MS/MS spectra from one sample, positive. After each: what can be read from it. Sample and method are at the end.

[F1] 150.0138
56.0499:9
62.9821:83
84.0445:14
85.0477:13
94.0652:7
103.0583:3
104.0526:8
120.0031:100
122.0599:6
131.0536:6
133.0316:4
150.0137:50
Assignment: Losses from the precursor: CH2O to 120.0031. Observed at 0.2 min.

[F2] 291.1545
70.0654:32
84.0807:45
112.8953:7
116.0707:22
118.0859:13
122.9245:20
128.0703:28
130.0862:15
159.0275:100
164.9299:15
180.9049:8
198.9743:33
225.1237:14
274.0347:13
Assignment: Composition C12H23N2O6+; not identified further. Another ion of the same compound would help confirm this. Observed at 0.3 min.

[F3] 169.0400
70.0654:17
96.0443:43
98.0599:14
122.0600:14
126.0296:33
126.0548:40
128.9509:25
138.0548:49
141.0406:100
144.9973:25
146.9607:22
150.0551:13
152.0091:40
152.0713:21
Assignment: No annotation. Observed at 0.3 min.

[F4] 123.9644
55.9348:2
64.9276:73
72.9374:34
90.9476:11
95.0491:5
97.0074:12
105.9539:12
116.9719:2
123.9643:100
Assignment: Reads as inorganic or metal-containing ion. (p = 0.80). Observed at 0.6 min.

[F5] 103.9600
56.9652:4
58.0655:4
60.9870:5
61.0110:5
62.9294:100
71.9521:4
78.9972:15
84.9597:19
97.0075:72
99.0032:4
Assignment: Reads as inorganic or metal-containing ion. (p = 0.80). Observed at 1.0 min.

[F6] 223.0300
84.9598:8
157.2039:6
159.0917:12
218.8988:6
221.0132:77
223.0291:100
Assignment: Tentative composition C11H8N2NaS+. Observed at 1.4 min.

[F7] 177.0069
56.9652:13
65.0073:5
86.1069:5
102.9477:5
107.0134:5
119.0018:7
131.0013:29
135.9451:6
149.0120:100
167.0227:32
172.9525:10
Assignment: Reads as metal adduct ion. (p = 0.88). Observed at 1.7 min.

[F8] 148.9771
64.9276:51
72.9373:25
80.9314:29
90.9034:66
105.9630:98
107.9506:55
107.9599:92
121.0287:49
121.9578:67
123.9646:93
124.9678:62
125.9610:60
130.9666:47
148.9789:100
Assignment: Reads as inorganic or metal-containing ion. (p = 0.80). Observed at 3.3 min.

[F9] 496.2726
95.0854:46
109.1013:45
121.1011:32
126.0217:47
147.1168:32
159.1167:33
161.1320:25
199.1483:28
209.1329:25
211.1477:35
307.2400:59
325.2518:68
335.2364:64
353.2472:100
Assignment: C26H42NO6S+; most likely C26H41NO6S as [M+H]+. No structure assigned. Likely class: Steroids and steroid derivatives. (p = 0.82). Observed at 3.7 min.
Possible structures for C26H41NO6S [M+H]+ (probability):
CC(=CCC(=O)NCCS(=O)(=O)O)C1CCC2C3C(=O)CC4CC(O)CCC4(C)C3CCC12C (in silico), p=9%
CC(CCC(=O)NCCS(=O)(=O)O)C1CCC2C3CCC4CC(O)CCC4(C)C3=CC(=O)C12C (in silico), p=6%
something else, p=85%

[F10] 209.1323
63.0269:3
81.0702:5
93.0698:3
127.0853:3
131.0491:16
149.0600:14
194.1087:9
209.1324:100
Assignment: Composition C16H17+; not identified further. Another ion of the same compound would help confirm this. Observed at 4.6 min.

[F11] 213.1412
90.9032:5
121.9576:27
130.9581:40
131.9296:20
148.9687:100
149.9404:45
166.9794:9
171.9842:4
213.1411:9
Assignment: Reads as inorganic or metal-containing ion. (p = 0.80). Observed at 7.4 min.

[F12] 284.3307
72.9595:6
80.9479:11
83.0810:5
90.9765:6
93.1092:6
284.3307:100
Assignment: Tentative composition C19H42N+. Observed at 7.4 min.

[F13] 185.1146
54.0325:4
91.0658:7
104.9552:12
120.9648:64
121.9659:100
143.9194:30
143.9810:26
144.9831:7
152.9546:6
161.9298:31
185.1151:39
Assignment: Reads as inorganic or metal-containing ion. (p = 0.80). Observed at 7.6 min.

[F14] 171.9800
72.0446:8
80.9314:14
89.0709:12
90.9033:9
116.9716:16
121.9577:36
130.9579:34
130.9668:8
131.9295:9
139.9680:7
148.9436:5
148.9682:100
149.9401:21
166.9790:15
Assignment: Reads as inorganic or metal-containing ion. (p = 0.80). Observed at 8.0 min.

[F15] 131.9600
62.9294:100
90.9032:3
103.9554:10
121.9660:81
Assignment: Reads as inorganic or metal-containing ion. (p = 0.80). Observed at 8.0 min.

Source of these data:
Source: Rattus norvegicus
Mass spectrometer: Q Exactive
Study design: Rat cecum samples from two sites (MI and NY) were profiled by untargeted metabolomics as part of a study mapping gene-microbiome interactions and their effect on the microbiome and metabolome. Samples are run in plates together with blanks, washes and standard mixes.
This injection: material: cecum; method: C18 reverse phase, positive mode, Q Exactive; setting: site MI; extract: 50% MeOH
Dataset: CMI - SEED - Cecum Metabolomics
Accession: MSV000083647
